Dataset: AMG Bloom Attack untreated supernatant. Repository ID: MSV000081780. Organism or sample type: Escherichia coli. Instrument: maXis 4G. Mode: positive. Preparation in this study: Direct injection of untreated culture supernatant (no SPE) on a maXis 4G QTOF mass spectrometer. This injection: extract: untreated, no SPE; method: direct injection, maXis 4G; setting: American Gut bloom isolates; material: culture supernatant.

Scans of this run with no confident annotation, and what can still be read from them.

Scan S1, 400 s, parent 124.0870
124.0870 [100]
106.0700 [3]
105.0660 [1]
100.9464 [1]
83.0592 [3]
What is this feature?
Ion formula C6H10N3+; adduct and structure open. This scan alone may not settle the call.

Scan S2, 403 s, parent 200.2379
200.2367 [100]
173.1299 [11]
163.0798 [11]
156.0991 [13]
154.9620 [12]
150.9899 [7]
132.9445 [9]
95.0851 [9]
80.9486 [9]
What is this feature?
Best ion formula, uncertain: C13H30N+.

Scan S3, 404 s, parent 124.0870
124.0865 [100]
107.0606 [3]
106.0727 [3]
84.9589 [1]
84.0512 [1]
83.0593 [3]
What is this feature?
Ion formula C6H10N3+; adduct and structure open.

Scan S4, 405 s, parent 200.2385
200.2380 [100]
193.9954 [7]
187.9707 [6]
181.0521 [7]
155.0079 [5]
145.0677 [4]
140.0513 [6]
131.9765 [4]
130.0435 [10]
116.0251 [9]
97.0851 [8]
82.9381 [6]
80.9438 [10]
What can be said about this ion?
Best ion formula, uncertain: C13H30N+. This scan alone may not settle the call.

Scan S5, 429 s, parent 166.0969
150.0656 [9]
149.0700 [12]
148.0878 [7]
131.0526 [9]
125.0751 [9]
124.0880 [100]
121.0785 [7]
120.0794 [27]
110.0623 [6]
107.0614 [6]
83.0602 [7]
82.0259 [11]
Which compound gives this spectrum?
C8H12N3O+; most likely C8H11N3O as [M+H]+. No structure assigned.

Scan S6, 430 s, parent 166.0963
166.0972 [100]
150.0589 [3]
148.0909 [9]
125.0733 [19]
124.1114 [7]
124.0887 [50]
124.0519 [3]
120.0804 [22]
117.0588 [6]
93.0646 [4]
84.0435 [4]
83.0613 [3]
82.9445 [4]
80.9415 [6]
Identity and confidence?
Low-mass fragments fit 120.0804 C8H10N+, 83.0613 C4H7N2+. Often a marker: 120.0804 (phenylalanine immonium); isomers are possible.

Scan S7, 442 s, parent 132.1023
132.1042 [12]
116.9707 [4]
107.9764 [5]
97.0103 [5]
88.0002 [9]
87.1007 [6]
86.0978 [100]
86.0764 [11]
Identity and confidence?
Ion formula C6H14NO2+; adduct and structure open. This scan alone may not settle the call.

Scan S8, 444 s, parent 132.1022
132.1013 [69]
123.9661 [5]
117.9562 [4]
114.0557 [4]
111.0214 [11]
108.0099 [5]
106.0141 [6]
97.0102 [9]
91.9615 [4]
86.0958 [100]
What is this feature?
C6H14NO2+; most likely C6H13NO2 as [M+H]+. No structure assigned. Class: Carboxylic acids and derivatives. This scan alone may not settle the call. Confidence 0.93.
Fragment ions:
- 86.0958 C5H12N+ loss of CH2O2
- 132.1013 precursor
Possible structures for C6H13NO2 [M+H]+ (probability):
- Leucine, CC(C)CC(N)C(=O)O, p=12%
- Isoleucine, CCC(C)C(N)C(=O)O, p=6%
- Norleucine, CCCCC(N)C(=O)O, p=4%
- none of these, p=78%

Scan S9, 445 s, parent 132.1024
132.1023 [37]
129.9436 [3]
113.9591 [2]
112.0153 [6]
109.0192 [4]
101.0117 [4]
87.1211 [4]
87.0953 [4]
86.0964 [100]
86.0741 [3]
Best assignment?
Tentatively Leucine, CC(C)CC(N)C(=O)O or a related isomer (C6H13NO2, [M+H]+). Class: Carboxylic acids and derivatives. This scan alone may not settle the call. Confidence 0.57.
Fragment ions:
- 86.0964 C5H12N+ loss of CH2O2
- 132.1023 precursor
Possible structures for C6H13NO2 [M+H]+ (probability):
- Leucine, CC(C)CC(N)C(=O)O, p=57%
- Isoleucine, CCC(C)C(N)C(=O)O, p=6%
- none of these, p=37%

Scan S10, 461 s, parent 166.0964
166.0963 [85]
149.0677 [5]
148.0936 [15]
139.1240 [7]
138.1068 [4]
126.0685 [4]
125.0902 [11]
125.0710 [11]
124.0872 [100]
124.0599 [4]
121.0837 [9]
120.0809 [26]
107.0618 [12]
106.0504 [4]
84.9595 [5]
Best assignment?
Low-mass fragments fit 120.0809 C8H10N+. Often a marker: 120.0809 (phenylalanine immonium); isomers are possible.

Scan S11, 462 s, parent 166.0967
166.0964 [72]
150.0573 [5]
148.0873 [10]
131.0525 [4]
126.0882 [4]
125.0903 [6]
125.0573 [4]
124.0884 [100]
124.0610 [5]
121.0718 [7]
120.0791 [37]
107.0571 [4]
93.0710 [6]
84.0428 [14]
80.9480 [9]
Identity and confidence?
Best ion formula, uncertain: C8H12N3O+. This spectrum alone may not be enough to confirm it.

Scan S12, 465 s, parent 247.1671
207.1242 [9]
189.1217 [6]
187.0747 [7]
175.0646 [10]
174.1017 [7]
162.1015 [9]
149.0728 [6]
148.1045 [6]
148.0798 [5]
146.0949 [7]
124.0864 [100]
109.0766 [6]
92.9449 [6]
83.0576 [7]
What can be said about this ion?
Ion formula C12H19N6+; adduct and structure open. This scan alone may not settle the call. Confidence 0.96.
Fragment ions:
- 109.0766 C6H9N2+ loss of C6H10N4
- 124.0864 C6H10N3+ loss of C6H9N3
- 174.1017 C10H12N3+ loss of C2H7N3

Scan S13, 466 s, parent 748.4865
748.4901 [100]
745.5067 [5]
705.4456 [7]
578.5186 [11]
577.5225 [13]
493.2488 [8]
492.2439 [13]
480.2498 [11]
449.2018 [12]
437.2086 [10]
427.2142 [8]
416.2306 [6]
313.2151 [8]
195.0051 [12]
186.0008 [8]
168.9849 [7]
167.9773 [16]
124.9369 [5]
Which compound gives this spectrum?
Not annotated.

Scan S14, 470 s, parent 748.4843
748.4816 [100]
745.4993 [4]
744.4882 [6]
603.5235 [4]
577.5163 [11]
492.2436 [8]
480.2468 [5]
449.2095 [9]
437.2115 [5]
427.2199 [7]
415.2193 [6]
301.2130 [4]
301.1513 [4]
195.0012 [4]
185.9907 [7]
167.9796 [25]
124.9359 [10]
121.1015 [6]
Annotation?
Low-mass fragments fit 121.1015 C9H13+.

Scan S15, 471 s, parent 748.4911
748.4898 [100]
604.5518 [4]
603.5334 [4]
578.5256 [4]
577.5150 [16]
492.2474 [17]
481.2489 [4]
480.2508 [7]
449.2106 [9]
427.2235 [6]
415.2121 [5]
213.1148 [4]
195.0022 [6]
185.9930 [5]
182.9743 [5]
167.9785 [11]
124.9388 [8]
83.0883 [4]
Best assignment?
No annotation.

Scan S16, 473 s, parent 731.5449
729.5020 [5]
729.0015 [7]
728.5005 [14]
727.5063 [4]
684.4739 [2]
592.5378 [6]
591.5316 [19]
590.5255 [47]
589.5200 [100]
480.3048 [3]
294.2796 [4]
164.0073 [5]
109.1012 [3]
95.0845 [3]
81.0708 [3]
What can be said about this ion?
Best ion formula, uncertain: C40H77NO8P+.

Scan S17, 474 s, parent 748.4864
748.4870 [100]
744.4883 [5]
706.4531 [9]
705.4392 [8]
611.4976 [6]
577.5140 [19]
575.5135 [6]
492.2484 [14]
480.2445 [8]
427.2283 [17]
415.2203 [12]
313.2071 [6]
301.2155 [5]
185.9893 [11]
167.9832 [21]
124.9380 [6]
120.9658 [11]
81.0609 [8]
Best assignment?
No confident match or formula.

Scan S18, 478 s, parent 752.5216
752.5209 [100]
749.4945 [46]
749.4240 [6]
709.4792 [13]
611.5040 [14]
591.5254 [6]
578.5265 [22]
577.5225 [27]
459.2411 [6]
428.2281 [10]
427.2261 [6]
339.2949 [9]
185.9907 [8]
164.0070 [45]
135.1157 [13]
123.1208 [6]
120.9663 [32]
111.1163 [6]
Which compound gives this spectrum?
Best ion formula, uncertain: C40H76NNaO8P+.

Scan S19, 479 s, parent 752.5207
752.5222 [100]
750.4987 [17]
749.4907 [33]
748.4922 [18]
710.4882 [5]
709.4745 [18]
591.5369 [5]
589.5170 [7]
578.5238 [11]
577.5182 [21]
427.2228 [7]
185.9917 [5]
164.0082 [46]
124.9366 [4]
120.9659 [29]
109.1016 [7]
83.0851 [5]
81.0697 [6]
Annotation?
Best ion formula, uncertain: C40H76NNaO8P+.
Fragment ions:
- 81.0697 C6H9+
- 83.0851 C6H11+
- 109.1016 C8H13+
- 164.0082 C2H8NNaO4P+
- 185.9917 C4H6NNaO4P+
- 591.5369 C38H71O4+ loss of C2H5NNaO4P
- 709.4745 C38H71NaO8P+ loss of C2H5N
- 752.5222 precursor

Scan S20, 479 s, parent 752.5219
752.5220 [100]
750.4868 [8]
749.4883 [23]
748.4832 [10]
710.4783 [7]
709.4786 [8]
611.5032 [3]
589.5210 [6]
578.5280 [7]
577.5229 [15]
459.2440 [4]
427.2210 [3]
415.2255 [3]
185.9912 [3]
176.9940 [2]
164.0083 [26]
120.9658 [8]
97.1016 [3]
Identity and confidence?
Best ion formula, uncertain: C40H76NNaO8P+.
Fragment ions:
- 97.1016 C7H13+
- 164.0083 C2H8NNaO4P+
- 415.2255 C21H36O6P+
- 427.2210 C20H37NaO6P+
- 577.5229 C37H69O4+ loss of C3H7NNaO4P
- 589.5210 C38H69O4+ loss of C2H7NNaO4P
- 709.4786 C38H71NaO8P+ loss of C2H5N
- 710.4783 C37H70NNaO8P+ loss of C3H6
- 752.5220 precursor

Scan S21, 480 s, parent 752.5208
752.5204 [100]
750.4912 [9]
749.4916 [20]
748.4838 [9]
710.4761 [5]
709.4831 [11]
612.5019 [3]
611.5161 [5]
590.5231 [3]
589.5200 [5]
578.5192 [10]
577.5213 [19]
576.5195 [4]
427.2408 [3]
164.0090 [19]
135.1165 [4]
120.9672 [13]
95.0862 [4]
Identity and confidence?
Best ion formula, uncertain: C40H76NNaO8P+. Class: Glycerophospholipids. Confidence 0.75.
Fragment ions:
- 95.0862 C7H11+
- 135.1165 C10H15+
- 164.0090 C2H8NNaO4P+
- 577.5213 C37H69O4+ loss of C3H7NNaO4P
- 612.5019 C39H66NO4+ loss of CH10NaO4P
- 709.4831 C38H71NaO8P+ loss of C2H5N
- 710.4761 C37H70NNaO8P+ loss of C3H6
- 752.5204 precursor

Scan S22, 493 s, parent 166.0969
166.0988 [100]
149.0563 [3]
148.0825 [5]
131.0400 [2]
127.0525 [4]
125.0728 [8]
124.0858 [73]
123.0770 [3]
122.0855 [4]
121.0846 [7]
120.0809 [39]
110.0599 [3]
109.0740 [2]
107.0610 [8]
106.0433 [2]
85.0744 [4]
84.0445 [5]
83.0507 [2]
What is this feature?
Ion formula C8H12N3O+; adduct and structure open. This scan alone may not settle the call.

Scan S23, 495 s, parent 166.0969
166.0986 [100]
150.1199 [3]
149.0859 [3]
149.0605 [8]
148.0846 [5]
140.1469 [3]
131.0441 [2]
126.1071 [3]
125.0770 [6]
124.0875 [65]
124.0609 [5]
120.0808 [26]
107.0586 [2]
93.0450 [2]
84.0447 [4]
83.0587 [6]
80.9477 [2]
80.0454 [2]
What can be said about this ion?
Best ion formula, uncertain: C8H12N3O+. This scan alone may not settle the call. Confidence 0.67.
Fragment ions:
- 84.0447 C4H6NO+ loss of C4H6N2
- 124.0875 C6H10N3+ loss of C2H2O
- 166.0986 precursor

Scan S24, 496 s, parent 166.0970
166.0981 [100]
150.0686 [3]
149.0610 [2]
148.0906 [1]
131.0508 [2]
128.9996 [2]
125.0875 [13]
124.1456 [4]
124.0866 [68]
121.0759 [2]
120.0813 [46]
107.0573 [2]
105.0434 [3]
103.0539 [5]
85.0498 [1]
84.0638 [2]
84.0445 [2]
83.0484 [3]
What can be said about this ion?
C8H12N3O+; most likely C8H11N3O as [M+H]+. No structure assigned. Confidence 0.88.
Fragment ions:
- 83.0484 C5H7O+ loss of C3H5N3
- 124.0866 C6H10N3+ loss of C2H2O
- 166.0981 precursor
Possible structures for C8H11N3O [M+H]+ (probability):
- N-(2,4-diaminophenyl)acetamide, CC(=O)Nc1ccc(N)cc1N, p=5%
- CC(=O)Nc1nc(N)ccc1C (in silico), p=3%
- CC(=O)Nc1ccc(C)c(N)n1 (in silico), p=3%
- CC(=O)Nc1cc(C)cc(N)n1 (in silico), p=3%
- none of these, p=86%

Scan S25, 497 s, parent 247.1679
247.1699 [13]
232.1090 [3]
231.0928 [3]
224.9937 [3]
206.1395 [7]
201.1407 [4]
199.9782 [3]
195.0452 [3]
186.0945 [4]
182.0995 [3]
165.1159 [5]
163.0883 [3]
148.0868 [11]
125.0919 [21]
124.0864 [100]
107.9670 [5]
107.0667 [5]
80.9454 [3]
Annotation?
Ion formula C12H19N6+; adduct and structure open. This scan alone may not settle the call. Confidence 0.97.
Fragment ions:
- 124.0864 C6H10N3+ loss of C6H9N3
- 148.0868 C8H10N3+ loss of C4H9N3
- 206.1395 C10H16N5+ loss of C2H3N
